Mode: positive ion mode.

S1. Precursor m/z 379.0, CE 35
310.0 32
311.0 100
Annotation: Likely inorganic or metal-containing ion. A better scan would help confirm this. Retention 24.6 min.

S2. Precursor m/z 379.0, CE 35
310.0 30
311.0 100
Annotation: Likely inorganic or metal-containing ion. A better scan would help confirm this. Retention 24.6 min.

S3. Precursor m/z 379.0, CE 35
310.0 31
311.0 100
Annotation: Likely inorganic or metal-containing ion. A better scan would help confirm this. Retention 24.6 min.

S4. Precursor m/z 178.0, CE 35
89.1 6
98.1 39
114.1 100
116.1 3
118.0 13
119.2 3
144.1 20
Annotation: Ion formula probably C6H12NOS2+. A better scan would help confirm this. Retention 24.7 min.

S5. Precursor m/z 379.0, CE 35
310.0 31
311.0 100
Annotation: Likely inorganic or metal-containing ion. A better scan would help confirm this. Retention 24.7 min.

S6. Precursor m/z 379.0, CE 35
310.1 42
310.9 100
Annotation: Likely inorganic or metal-containing ion. A better scan would help confirm this. Retention 24.7 min.

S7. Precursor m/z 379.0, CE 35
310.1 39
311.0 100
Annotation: Likely inorganic or metal-containing ion. Retention 24.7 min.

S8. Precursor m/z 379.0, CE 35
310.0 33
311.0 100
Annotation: Likely inorganic or metal-containing ion. A better scan would help confirm this. Retention 24.8 min.

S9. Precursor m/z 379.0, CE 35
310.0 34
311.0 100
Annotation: Likely inorganic or metal-containing ion. A better scan would help confirm this. Retention 24.8 min.

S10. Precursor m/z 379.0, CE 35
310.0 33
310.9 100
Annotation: Likely inorganic or metal-containing ion. A better scan would help confirm this. Retention 24.8 min.

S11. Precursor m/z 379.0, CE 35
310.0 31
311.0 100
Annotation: Likely inorganic or metal-containing ion. A better scan would help confirm this. Retention 24.9 min.

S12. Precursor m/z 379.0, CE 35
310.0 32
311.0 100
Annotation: Likely inorganic or metal-containing ion. A better scan would help confirm this. Retention 24.9 min.

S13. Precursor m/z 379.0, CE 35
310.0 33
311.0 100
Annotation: Likely inorganic or metal-containing ion. A better scan would help confirm this. Retention 24.9 min.

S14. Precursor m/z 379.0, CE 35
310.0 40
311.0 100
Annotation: Likely inorganic or metal-containing ion. A better scan would help confirm this. Retention 25.4 min.

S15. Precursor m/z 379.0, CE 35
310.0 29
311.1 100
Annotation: Likely inorganic or metal-containing ion. A better scan would help confirm this. Retention 25.4 min.

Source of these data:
Source given for the study: Brassica oleracea var. capitata
Instrument: LTQ-FT (Thermo Fisher Scientific)
This injection: organism: Brassica oleracea var. capitata; tissue: leaf; cultivar: T-767
Study: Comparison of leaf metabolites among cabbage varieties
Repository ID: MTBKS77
